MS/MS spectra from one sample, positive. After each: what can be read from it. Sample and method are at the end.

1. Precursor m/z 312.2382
Big peaks: 59.050 [C3H7O+] / 74.097 [C4H12N+] / 89.060 [C4H9O2+] / 151.097 [C6H15O4+ loss of C8H19NO2]
Mid-size peaks: 117.091 [C6H13O2+ loss of C8H21NO4] / 133.086 [C6H13O3+ loss of C8H21NO3] / 209.138 / 222.113 / 234.113 / 248.094 / 248.127 / 252.123 / 266.103 / 266.139 / 267.179 / 276.087 / 294.098 / 294.134
Assignment: Tentative composition C14H34NO6+. Confidence 0.54. Observed at 2.9 min.

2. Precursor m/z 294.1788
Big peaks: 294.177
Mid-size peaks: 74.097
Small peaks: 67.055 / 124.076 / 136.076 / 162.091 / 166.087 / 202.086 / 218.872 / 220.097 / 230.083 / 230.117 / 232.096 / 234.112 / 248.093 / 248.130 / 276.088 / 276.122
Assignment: Fragments with one fitting formula: 124.076 C7H10NO+, 74.097 C4H12N+. Observed at 2.2 min.

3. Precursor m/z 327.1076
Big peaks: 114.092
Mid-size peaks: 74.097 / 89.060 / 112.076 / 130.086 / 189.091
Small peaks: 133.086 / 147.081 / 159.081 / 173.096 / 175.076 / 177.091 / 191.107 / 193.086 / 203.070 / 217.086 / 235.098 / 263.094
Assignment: Likely formula C15H18O8 ([M+H]+, ion C15H19O8+). Much of the strong signal is not assigned to this ion. Observed at 2.8 min.

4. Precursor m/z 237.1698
Big peaks: 59.050 [C3H7O+ loss of C8H18O4] / 100.076
Mid-size peaks: 96.081 / 101.080 / 103.076 [C5H11O2+ loss of C6H14O3] / 114.092
Small peaks: 69.071 [C5H9+ loss of C6H16O5] / 97.084 / 113.108 / 115.095 / 145.101 / 149.096 [C10H13O+ loss of CH12O4] / 177.091 / 191.071 / 191.105 / 209.165 / 210.169
Assignment: Likely formula C11H24O5 ([M+H]+, ion C11H25O5+). This scan alone may not settle the call. Confidence 0.92. Observed at 3.2 min.

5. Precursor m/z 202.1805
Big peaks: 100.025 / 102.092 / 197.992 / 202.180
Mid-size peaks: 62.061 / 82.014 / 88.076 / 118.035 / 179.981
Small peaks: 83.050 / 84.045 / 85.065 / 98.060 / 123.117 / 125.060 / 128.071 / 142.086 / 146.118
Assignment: Likely formula C11H23NO2 ([M+H]+, ion C11H24NO2+). Observed at 0.8 min.

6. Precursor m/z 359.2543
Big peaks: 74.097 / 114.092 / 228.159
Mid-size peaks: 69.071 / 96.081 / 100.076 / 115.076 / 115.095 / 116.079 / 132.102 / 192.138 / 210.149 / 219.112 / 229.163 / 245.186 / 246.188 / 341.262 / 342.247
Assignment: Fragments with one fitting formula: 132.102 C6H14NO2+, 115.076 C6H11O2+, 114.092 C6H12NO+, 100.076 C5H10NO+, 96.081 C6H10N+, 74.097 C4H12N+, 69.071 C5H9+. Observed at 2.5 min.

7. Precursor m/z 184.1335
Big peaks: 184.133 [C10H18NO2+ precursor]
Mid-size peaks: 139.123 / 166.031 / 166.123 [C10H16NO+ loss of H2O]
Small peaks: 81.070 [C6H9+ loss of C4H9NO2] / 96.081 [C6H10N+ loss of C4H8O2] / 119.988 / 121.101 [C9H13+ loss of CH5NO2] / 124.075 [C7H10NO+ loss of C3H8O] / 124.112 [C8H14N+ loss of C2H4O2] / 128.143 / 134.060 / 137.998 / 138.091 [C8H12NO+ loss of C2H6O] / 138.128 [C9H16N+ loss of CH2O2] / 152.071 / 161.010 / 166.086
Assignment: Likely formula C10H17NO2 ([M+H]+, ion C10H18NO2+). Confidence 0.71. Observed at 0.9 min.

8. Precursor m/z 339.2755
Big peaks: 114.092 [C6H12NO+] / 339.275 [C18H35N4O2+ precursor]
Mid-size peaks: 96.081 [C6H10N+] / 227.175 [C12H23N2O2+ loss of C6H12N2]
Small peaks: 69.071 [C5H9+] / 113.108 [C6H13N2+] / 131.118 [C6H15N2O+] / 209.165 [C12H21N2O+ loss of C6H14N2O] / 226.191 [C12H24N3O+ loss of C6H11NO]
Assignment: Tentative composition C18H35N4O2+. Confidence 0.89. Observed at 2.3 min.

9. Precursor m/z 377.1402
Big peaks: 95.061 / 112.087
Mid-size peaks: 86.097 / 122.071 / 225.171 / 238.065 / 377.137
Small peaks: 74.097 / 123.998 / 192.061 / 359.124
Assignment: Fragments with one fitting formula: 122.071 C6H8N3+, 112.087 C5H10N3+, 95.061 C5H7N2+, 86.097 C5H12N+, 74.097 C4H12N+. Observed at 2.4 min.

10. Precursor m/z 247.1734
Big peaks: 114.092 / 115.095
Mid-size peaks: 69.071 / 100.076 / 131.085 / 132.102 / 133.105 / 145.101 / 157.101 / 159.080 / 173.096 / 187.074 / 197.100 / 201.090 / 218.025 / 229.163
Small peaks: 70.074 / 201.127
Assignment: Tentative composition C12H24NO4+. The selected precursor is its M+1 isotope peak. Observed at 3.0 min.

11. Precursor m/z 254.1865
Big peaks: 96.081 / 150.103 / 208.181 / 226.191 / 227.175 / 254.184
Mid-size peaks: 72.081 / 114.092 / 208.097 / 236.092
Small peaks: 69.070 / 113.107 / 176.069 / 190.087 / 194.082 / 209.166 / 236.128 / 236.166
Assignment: Neutral losses: HCN to 227.175, CO to 226.191, CH2O2 to 208.181. Fragments with one fitting formula: 150.103 C8H12N3+, 114.092 C6H12NO+, 113.107 C6H13N2+, 96.081 C6H10N+, 72.081 C4H10N+, 69.070 C5H9+. Observed at 2.0 min.

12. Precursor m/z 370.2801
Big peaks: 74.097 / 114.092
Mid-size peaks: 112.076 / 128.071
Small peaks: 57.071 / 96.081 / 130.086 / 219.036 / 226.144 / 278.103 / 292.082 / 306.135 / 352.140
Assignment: Fragments with one fitting formula: 128.071 C6H10NO2+, 114.092 C6H12NO+, 112.076 C6H10NO+, 74.097 C4H12N+. Observed at 2.6 min.

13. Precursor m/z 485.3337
Big peaks: 114.092 [C6H12NO+] / 485.334 [C24H45N4O6+ precursor]
Mid-size peaks: 74.097 [C4H12N+] / 96.081 [C6H10N+] / 131.118 [C6H15N2O+] / 209.166 [C12H21N2O+] / 224.128 / 227.176 [C12H23N2O2+] / 242.139 [C12H20NO4+] / 259.165 [C12H23N2O4+] / 355.221 / 372.250 [C18H34N3O5+ loss of C6H11NO] / 467.321
Small peaks: 146.081 [C6H12NO3+] / 244.201 / 340.259 / 354.239 [C18H32N3O4+ loss of C6H13NO2] / 468.308 [C24H42N3O6+ loss of NH3]
Assignment: Likely formula C24H44N4O6 ([M+H]+, ion C24H45N4O6+). Confidence 0.85. Observed at 2.4 min.

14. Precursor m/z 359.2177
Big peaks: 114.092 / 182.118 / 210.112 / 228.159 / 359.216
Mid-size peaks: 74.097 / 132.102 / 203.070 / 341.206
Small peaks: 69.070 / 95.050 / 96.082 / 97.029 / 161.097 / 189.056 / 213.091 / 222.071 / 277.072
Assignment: Fragments with one fitting formula: 132.102 C6H14NO2+, 114.092 C6H12NO+, 97.029 C5H5O2+, 74.097 C4H12N+, 69.070 C5H9+. Observed at 1.8 min.

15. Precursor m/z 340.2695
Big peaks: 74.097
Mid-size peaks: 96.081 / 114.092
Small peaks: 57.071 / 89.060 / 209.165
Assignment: Fragments with one fitting formula: 114.092 C6H12NO+, 96.081 C6H10N+, 74.097 C4H12N+, 57.071 C4H9+. Observed at 2.8 min.

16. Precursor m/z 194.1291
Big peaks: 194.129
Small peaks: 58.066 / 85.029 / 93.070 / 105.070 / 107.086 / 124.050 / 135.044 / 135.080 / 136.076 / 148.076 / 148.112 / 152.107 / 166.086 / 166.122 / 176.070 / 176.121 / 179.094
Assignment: Tentative composition C10H16N3O+. Observed at 0.9 min.

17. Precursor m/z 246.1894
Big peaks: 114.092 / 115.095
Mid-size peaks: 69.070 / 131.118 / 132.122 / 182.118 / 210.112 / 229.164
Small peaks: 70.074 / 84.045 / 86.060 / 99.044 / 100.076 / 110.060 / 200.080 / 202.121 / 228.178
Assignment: Neutral losses: NH3 to 229.164. Fragments with one fitting formula: 114.092 C6H12NO+, 100.076 C5H10NO+, 86.060 C4H8NO+, 69.070 C5H9+. Observed at 2.1 min.

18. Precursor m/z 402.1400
Big peaks: 74.097 [C4H12N+]
Mid-size peaks: 114.092 [C6H12NO+] / 217.997
Small peaks: 57.071 [C4H9+] / 109.066 [C7H9O+] / 201.090 / 218.022 / 219.101 / 285.110 / 303.327 / 321.096 / 321.134 / 367.142
Assignment: Tentative composition C17H24NO10+. Another ion of the same compound would help confirm this. Confidence 0.68. Observed at 2.7 min.

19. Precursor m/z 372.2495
Big peaks: 96.081 [C6H10N+] / 114.092 [C6H12NO+] / 241.155 [C12H21N2O3+ loss of C6H13NO2]
Mid-size peaks: 69.070 [C5H9+] / 74.097 [C4H12N+] / 100.076 [C5H10NO+] / 128.107 [C7H14NO+] / 195.149 [C11H19N2O+ loss of C7H15NO4] / 223.144 [C12H19N2O2+ loss of C6H15NO3] / 227.175 [C12H23N2O2+ loss of C6H11NO3] / 242.175 [C13H24NO3+ loss of C5H10N2O2] / 259.202 [C13H27N2O3+ loss of C5H7NO2] / 355.221 / 372.248 [C18H34N3O5+ precursor]
Small peaks: 82.066 [C5H8N+] / 113.107 [C6H13N2+] / 242.139 [C12H20NO4+ loss of C6H14N2O] / 354.238
Assignment: Likely formula C18H33N3O5 ([M+H]+, ion C18H34N3O5+). Confidence 0.87. Observed at 2.6 min.

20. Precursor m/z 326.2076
Big peaks: 74.097 [C4H12N+] / 86.061 [C4H8NO+] / 126.091 [C7H12NO+] / 196.133 [C11H18NO2+ loss of C5H10N2O2] / 224.128 [C12H18NO3+ loss of C4H10N2O] / 241.155 [C12H21N2O3+ loss of C4H7NO]
Mid-size peaks: 58.066 [C3H8N+] / 69.034 [C4H5O+] / 124.076 [C7H10NO+] / 138.091 [C8H12NO+ loss of C8H16N2O3] / 154.086 [C8H12NO2+ loss of C8H16N2O2] / 168.138 [C10H18NO+ loss of C6H10N2O3] / 234.112 / 248.091 / 262.108 / 280.119 / 290.104 / 308.111
Assignment: Tentative composition C16H28N3O4+. Another ion of the same compound would help confirm this. Confidence 0.74. Observed at 2.4 min.

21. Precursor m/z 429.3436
Big peaks: 114.092 [C6H12NO+]
Mid-size peaks: 74.097 [C4H12N+] / 131.118 [C6H15N2O+] / 208.133 [C12H18NO2+] / 227.175 [C12H23N2O2+] / 338.244 / 356.256 [C18H34N3O4+ loss of C4H11N]
Small peaks: 95.049 [C6H7O+] / 96.081 [C6H10N+] / 244.202 [C12H26N3O2+ loss of C10H19NO2]
Assignment: Tentative composition C22H45N4O4+. Another ion of the same compound would help confirm this. Confidence 0.51. Observed at 3.0 min.

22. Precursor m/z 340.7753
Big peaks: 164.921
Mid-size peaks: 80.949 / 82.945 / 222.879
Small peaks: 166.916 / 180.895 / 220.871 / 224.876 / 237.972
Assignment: Likely inorganic or metal-containing ion. Confidence 0.80. Observed at 0.7 min.

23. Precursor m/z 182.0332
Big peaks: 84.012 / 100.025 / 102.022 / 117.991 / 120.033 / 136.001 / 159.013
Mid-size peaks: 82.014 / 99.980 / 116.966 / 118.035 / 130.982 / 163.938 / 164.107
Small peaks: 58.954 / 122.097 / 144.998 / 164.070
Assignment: Not annotated. Observed at 0.7 min.

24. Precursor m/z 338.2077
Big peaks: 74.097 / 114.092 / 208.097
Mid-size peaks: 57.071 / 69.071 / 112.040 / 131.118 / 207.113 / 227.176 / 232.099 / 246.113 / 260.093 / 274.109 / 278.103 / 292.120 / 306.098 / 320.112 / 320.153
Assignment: Candidate ion formulas, none certain: C17H28N3O4+ (57% of fragment height). If right, neutral C17H27N3O4, [M+H]+. Assuming C17H28N3O4+: fragments: 246.113 C14H16NO3+, 227.176 C12H23N2O2+, 208.097 C11H14NO3+, 207.113 C11H15N2O2+, 131.118 C6H15N2O+, 114.092 C6H12NO+, 112.040 C5H6NO2+, 74.097 C4H12N+, 69.071 C5H9+, 57.071 C4H9+. Observed at 2.7 min.

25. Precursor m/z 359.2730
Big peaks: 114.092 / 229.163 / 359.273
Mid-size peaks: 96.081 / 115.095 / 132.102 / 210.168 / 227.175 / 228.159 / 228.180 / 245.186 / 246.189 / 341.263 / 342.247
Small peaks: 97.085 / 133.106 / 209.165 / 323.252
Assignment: Tentative composition C18H36N3O4+. The selected precursor is its M+1 isotope peak. Observed at 2.3 min.

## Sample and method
Source given for the study: environmental samples
Mass spectrometer: Q Exactive HF
Preparation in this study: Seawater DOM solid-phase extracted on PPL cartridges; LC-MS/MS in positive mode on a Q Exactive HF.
Run details: extract: PPL solid-phase extraction; method: LC-MS/MS positive mode, Q Exactive HF; material: seawater dissolved organic matter; setting: ocean cast 12
Dataset: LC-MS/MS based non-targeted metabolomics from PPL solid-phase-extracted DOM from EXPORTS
